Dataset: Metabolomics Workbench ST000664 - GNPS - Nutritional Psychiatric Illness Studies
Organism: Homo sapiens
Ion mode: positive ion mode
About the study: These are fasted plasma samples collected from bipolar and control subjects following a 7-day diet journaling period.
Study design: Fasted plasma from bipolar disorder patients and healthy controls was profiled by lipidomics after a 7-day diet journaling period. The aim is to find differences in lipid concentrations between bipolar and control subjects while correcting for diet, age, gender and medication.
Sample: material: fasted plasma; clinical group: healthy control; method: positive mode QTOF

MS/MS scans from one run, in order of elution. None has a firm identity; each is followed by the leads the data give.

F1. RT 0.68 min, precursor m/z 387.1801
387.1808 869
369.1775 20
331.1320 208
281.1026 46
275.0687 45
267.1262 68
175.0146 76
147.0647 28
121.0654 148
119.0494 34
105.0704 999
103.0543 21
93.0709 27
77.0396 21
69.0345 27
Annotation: Tentatively Cc1ccc(C2OC3COC(c4ccc(C)cc4)OC3C(C(O)CO)O2)cc1 (C22H26O6, [M+H]+).
Assigned peaks: m/z 387.1808 C22H27O6+ precursor; m/z 281.1026 C14H17O6+; m/z 121.0654 C8H9O+; m/z 105.0704 C8H9+
Possible structures for C22H26O6 [M+H]+ (probability): Cc1ccc(C2OC3COC(c4ccc(C)cc4)OC3C(C(O)CO)O2)cc1 (0.51); Cc1ccc(C2OCC(C(O)C(O)C3COC(c4ccc(C)cc4)O3)O2)cc1 (0.05); something else (0.44)

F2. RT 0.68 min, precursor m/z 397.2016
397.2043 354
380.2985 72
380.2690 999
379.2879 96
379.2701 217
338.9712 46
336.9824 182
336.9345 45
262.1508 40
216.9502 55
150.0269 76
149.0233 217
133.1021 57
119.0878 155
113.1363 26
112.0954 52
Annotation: The ion is C24H29O5+. A better scan would help confirm this. Some main peaks are unassigned, so the spectrum may be mixed.

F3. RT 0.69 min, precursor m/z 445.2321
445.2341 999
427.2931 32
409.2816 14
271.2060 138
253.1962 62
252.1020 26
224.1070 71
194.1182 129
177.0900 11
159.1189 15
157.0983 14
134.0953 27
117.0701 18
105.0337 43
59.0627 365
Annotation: Ion formula probably C24H33N2O6+. Another ion of the same compound would help confirm this.
Assigned peaks: m/z 445.2341 C24H33N2O6+ precursor; m/z 271.2060 C19H27O+; m/z 253.1962 C19H25+; m/z 252.1020 C16H14NO2+; m/z 224.1070 C15H14NO+; m/z 194.1182 C11H16NO2+; m/z 117.0701 C9H9+; m/z 105.0337 C7H5O+

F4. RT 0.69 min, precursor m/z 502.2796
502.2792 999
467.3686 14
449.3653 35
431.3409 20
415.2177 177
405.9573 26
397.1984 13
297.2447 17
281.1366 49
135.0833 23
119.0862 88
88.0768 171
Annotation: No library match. No confident formula. Small ions: 119.0862 C9H11+, 88.0768 C4H10NO+.

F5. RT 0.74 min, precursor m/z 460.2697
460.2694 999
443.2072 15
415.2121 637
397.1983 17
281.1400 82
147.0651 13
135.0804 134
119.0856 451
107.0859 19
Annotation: Ion formula probably C26H38NO6+.
Assigned peaks: m/z 460.2694 C26H38NO6+ precursor; m/z 415.2121 C24H31O6+ loss of C2H7N; m/z 281.1400 C15H21O5+; m/z 135.0804 C9H11O+; m/z 119.0856 C9H11+

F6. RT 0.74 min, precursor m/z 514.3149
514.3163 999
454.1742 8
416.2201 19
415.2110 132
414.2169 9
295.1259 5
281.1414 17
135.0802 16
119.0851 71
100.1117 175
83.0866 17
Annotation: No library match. Candidate ion formulas, none certain: C30H44NO6+ (86% of fragment height). Under C30H44NO6+: assigned ions: 415.2110 C24H31O6+, 135.0802 C9H11O+, 119.0851 C9H11+, 100.1117 C6H14N+, 83.0866 C6H11+.

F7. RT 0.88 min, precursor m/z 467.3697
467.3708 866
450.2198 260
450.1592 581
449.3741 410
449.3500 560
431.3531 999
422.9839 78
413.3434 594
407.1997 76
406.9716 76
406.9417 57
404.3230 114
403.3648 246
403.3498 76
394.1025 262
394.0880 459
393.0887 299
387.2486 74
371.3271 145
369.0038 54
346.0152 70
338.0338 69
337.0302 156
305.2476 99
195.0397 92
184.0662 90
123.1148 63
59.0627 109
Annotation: Ion formula probably C28H51O5+.

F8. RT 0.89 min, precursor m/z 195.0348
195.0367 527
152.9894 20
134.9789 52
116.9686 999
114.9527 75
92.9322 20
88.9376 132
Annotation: Likely inorganic or metal-containing ion.

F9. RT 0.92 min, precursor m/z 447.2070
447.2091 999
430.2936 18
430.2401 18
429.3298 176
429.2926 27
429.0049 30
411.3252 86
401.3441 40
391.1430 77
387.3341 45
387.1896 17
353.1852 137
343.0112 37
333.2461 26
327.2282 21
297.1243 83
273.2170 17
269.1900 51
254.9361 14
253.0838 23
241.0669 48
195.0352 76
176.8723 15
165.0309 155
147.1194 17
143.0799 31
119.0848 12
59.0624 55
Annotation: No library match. No confident formula.

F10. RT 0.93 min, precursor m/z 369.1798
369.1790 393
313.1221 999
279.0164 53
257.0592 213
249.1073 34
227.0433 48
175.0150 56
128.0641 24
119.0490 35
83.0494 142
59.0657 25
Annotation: Ion formula probably C21H25N2O4+. A better scan would help confirm this.

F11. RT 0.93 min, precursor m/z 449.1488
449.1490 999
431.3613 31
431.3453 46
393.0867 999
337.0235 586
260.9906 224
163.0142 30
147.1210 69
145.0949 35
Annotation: Ion formula probably C19H31O8P2+. A better scan would help confirm this.
Assigned peaks: m/z 449.1490 C19H31O8P2+ precursor; m/z 393.0867 C15H23O8P2+ loss of C4H8; m/z 337.0235 C11H15O8P2+
Possible structures for C19H30O8P2 [M+H]+ (probability): CC(C)(C)c1ccc(OP2(=O)OCC3(COP(=O)(O)OC3)CO2)c(C(C)(C)C)c1 (0.28); something else (0.72)

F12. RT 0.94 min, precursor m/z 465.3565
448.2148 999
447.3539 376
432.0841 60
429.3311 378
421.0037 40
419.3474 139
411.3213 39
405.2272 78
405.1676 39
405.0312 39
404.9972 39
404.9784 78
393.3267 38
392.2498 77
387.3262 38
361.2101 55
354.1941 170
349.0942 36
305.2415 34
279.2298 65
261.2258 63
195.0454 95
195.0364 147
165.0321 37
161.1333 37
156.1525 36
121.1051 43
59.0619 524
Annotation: Ion formula probably C28H49O5+. A better scan would help confirm this.

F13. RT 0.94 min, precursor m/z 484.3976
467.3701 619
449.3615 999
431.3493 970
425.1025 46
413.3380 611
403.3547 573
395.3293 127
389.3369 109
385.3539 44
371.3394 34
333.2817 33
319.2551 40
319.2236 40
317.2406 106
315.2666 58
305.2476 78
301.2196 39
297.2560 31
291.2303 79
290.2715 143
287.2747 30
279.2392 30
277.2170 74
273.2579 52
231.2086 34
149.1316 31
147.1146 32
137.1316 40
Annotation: Ion formula probably C28H54NO5+. Another ion of the same compound would help confirm this.

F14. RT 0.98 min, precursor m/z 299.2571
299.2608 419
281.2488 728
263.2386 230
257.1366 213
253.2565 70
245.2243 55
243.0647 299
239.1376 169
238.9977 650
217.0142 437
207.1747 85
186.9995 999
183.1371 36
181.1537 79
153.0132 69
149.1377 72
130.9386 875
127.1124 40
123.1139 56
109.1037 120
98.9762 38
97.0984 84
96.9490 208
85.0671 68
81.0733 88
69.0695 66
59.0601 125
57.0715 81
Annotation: Ion formula probably C18H35O3+. Some main peaks are unassigned, so the spectrum may be mixed.

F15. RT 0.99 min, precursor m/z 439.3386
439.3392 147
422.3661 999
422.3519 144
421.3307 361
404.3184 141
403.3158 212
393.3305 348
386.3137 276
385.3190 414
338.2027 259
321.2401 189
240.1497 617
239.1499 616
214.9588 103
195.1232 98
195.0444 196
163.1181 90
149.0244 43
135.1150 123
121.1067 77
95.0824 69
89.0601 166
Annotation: Ion formula probably C26H47O5+. A better scan would help confirm this.

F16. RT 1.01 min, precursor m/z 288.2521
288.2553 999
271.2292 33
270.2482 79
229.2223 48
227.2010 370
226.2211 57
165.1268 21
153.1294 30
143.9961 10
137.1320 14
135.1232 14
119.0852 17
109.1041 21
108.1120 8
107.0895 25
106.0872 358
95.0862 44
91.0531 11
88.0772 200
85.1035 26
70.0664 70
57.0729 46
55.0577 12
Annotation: The ion is C16H34NO3+. A better scan would help confirm this.
Assigned peaks: m/z 288.2553 C16H34NO3+ precursor; m/z 271.2292 C16H31O3+ loss of NH3; m/z 227.2010 C14H27O2+ loss of C2H7NO; m/z 119.0852 C9H11+; m/z 106.0872 C4H12NO2+; m/z 95.0862 C7H11+; m/z 70.0664 C4H8N+

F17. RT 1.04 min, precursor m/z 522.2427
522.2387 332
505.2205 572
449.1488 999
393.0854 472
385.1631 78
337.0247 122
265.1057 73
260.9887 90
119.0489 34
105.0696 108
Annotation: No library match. No confident formula. Losses from the precursor: NH3 to 505.2205. Small ions: 105.0696 C8H9+.

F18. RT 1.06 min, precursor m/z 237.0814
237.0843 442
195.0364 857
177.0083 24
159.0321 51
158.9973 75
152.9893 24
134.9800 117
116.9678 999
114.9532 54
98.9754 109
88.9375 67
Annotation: Probably not a sample metabolite as such: calcium adduct ion, CaC8H21O3S+.

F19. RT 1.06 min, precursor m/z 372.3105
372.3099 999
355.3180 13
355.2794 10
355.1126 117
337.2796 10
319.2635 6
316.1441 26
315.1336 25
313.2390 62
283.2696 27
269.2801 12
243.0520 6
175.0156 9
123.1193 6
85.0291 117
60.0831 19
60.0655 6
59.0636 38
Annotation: Ion formula probably C21H42NO4+.
